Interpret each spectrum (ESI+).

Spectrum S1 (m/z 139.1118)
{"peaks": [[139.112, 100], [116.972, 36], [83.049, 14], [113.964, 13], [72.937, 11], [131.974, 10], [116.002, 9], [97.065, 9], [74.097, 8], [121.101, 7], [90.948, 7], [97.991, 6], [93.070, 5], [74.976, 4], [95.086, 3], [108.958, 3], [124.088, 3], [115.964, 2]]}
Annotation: Ion C9H15O+, likely [M+H]+ of C9H14O; structure open. Observed at 602 s.

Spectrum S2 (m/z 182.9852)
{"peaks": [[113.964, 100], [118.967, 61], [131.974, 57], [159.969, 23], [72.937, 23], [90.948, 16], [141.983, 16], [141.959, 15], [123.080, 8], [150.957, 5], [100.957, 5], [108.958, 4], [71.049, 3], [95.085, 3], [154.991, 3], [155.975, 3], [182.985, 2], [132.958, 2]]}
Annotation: Reads as inorganic or metal-containing ion. Estimated probability 0.80. Observed at 606 s.

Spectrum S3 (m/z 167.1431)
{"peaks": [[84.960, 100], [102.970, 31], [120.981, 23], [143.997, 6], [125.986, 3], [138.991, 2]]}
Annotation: Ion formula probably C11H19O+. The call may need more than this one scan. Much of the strong signal is not assigned to this ion. Observed at 609 s.

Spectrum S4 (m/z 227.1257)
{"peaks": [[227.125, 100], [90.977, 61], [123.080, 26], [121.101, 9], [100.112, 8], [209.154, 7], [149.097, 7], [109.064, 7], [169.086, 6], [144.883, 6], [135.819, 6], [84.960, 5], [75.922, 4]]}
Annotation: No annotation. Observed at 610 s.

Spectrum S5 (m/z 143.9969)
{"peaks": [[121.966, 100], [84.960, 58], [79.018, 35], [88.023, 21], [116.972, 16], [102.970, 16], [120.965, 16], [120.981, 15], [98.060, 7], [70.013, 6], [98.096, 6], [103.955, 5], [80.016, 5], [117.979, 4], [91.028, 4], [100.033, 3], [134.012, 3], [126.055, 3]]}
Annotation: By mass alone: 79.018 C5H3O+. Observed at 612 s.

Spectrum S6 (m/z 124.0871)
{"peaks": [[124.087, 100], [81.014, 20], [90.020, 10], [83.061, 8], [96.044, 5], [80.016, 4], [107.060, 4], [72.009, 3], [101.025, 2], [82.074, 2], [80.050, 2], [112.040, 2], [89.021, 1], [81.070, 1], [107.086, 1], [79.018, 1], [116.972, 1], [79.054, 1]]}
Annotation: Ion formula C6H10N3+; adduct and structure open. Observed at 615 s.

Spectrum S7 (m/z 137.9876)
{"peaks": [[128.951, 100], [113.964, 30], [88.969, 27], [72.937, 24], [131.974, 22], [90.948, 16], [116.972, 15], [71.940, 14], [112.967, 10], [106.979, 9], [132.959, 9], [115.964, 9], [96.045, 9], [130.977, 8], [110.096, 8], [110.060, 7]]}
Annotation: Reads as inorganic or metal-containing ion. Estimated probability 0.80. Observed at 618 s.

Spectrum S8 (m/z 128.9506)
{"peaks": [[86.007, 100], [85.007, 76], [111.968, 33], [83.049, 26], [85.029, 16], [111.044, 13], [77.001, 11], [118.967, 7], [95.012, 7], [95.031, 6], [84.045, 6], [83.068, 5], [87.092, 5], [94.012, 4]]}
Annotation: No annotation. Observed at 623 s.

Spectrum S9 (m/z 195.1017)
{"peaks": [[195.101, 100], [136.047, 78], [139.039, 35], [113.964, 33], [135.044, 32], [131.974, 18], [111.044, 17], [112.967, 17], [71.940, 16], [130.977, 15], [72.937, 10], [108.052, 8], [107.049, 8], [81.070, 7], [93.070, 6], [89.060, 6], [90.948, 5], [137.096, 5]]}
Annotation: Ion formula probably C11H15O3+. The call may need more than this one scan. Observed at 630 s.

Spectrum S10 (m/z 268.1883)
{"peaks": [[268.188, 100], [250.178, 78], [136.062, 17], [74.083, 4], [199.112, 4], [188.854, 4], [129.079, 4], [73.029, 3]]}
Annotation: Formula candidates: C13H27NNaO3+ 0.16. Mass differences fit H2O to 250.178. By mass alone: 136.062 C5H6N5+. Observed at 631 s.

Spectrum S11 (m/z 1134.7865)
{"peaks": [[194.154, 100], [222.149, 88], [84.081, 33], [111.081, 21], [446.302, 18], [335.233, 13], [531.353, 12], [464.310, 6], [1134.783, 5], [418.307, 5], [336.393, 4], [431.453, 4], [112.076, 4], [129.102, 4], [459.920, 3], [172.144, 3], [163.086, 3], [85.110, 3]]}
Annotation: Tentatively CCC(C)C=CC(=O)N1CC(C)CC1C(=O)NC(CC(C)C)C(=O)NC(C(=O)NC(C)(C)C(=O)NC(CC(C)C)C(=O)NC(CC(C)C)C(=O)NC(C)(C)C(=O)NC(C)(C)C(=O)NCCC(=O)NC(C)CCCON)C(O)C(C)C or a related isomer (C57H103N11O12, [M+H]+). Class: Peptidomimetics. Estimated probability 0.51. Observed at 631 s.
Peak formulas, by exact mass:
- 84.081 C5H10N+
- 111.081 C7H11O+
- 194.154 C12H20NO+
- 222.149 C13H20NO2+
- 335.233 C19H31N2O3+
- 418.307 C24H40N3O3+
- 464.310 C21H38N9O3+
- 1134.783 C57H104N11O12+ (precursor)
Ranked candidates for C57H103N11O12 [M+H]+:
- CCC(C)C=CC(=O)N1CC(C)CC1C(=O)NC(CC(C)C)C(=O)NC(C(=O)NC(C)(C)C(=O)NC(CC(C)C)C(=O)NC(CC(C)C)C(=O)NC(C)(C)C(=O)NC(C)(C)C(=O)NCCC(=O)NC(C)CCCON)C(O)C(C)C: 0.26
- CCC(C)C=CC(=O)N1CC(C)CC1C(=O)NC(CC(C)C)C(=O)NC(C(=O)NC(C)(C)C(=O)NC(CC(C)C)C(=O)NC(CC(C)C)C(=O)NC(C)(C)C(=O)NC(C)(C)C(=O)NCCC(=O)NC(C)C[N+](C)(C)[O-])C(O)C(C)C: 0.23
- CCC(C)C=CC(=O)N1CC(C)CC1C(=O)NC(CC(C)C)C(=O)NC(C(=O)NC(C)(C)C(=O)NC(CC(C)C)C(=O)NC(CC(C)C)C(=O)NC(C)(C)C(=O)NC(C)(C)C(=O)NCCC(=O)N(O)C(C)CN(C)C)C(O)C(C)C: 0.03
- CCC(C)C=CC(=O)N1CC(C)CC1C(=O)NC(CC(C)CO)C(=O)NC(C(=O)NC(C)(C)C(=O)NC(CC(C)C)C(=O)NC(CC(C)C)C(=O)NC(C)(C)C(=O)NC(C)(C)C(=O)NCCC(=O)NC(C)CN(C)C)C(O)C(C)C (in silico): 0.03
- none of these: 0.45

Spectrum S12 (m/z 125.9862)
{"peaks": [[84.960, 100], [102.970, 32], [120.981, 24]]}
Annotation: Probably not a sample metabolite as such: calcium adduct ion, CaC3H4NO2+. Estimated probability 0.65. Observed at 632 s.

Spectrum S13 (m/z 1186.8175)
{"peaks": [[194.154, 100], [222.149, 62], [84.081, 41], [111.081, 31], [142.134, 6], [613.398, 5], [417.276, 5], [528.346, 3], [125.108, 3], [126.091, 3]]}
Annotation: Tentatively CCC(=O)C=CCC(C)CC(NC(=O)C1CC(C)CN1C(=O)C=CC(C)CC)C(=O)NC(C(=O)NC(C)(C)C(=O)NC(CC(C)C)C(=O)NC(CC(C)C)C(=O)NC(C)(C)C(=O)NC(C)(C)C(=O)NCCC(=O)NC(C)CNC)C(O)C(C)C or a related isomer (C61H107N11O12, [M+H]+). Class: Peptidomimetics. Estimated probability 0.51. Observed at 634 s.
Peak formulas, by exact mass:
- 84.081 C5H10N+
- 111.081 C7H11O+
- 142.134 C7H16N3+
- 194.154 C12H20NO+
- 222.149 C13H20NO2+
Ranked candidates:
- CCC(=O)C=CCC(C)CC(NC(=O)C1CC(C)CN1C(=O)C=CC(C)CC)C(=O)NC(C(=O)NC(C)(C)C(=O)NC(CC(C)C)C(=O)NC(CC(C)C)C(=O)NC(C)(C)C(=O)NC(C)(C)C(=O)NCCC(=O)NC(C)CNC)C(O)C(C)C as [M+H]+: 0.42
- Leucinostatin B, CCC(=O)CC(O)CC(C)CC(NC(=O)C1CC(C)CN1C(=O)C=CC(C)CC)C(=O)NC(C(=O)NC(C)(C)C(=O)NC(CC(C)C)C(=O)NC(CC(C)C)C(=O)NC(C)(C)C(=O)NC(C)(C)C(=O)NCCC(=O)NC(C)CNC)C(O)C(C)C as [M+H-H2O]+: 0.31
- none of these: 0.27

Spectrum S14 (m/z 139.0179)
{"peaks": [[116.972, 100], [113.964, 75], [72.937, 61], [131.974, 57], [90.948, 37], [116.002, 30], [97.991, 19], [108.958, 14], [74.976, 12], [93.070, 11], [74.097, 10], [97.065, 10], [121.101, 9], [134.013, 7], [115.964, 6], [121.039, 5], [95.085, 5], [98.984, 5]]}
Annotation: Reads as inorganic or metal-containing ion. Estimated probability 0.80. Observed at 636 s.

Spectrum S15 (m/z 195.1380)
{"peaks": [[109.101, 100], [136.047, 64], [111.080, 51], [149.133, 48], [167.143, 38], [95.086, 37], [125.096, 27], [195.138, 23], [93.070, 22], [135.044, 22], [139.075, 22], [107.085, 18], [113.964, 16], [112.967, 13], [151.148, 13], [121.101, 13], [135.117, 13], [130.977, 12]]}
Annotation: Ion C12H19O2+, likely [M+H]+ of C12H18O2; structure open. Estimated probability 0.80. Observed at 636 s.
Peak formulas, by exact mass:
- 93.070 C7H9+
- 95.086 C7H11+
- 107.085 C8H11+
- 109.101 C8H13+
- 111.080 C7H11O+
- 121.101 C9H13+
- 125.096 C8H13O+
- 135.117 C10H15+
- 139.075 C8H11O2+
- 149.133 C11H17+
- 151.148 C11H19+
- 167.143 C11H19O+
- 195.138 C12H19O2+ (precursor)

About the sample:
The study covers: Penicillium, Ampelomyces
MS platform: Q Exactive
Study design: Validation of annotations of leucinostatins and streptomycins in culture extracts of a fungal symbiont (Penicillium/Ampelomyces). Authentic compounds were co-injected with the extract, with blank injections between samples.
Preparation in this study: Fungal mycelium culture extract, LC-MS/MS on Q Exactive with Scherzo column and inclusion list for leucinostatins and streptomycins; inter-sample blank injections.
Method: Q Exactive, Scherzo column
Time: 1 week
Material: fungal mycelium culture extract
Project: Fungal symbiont annotation validation
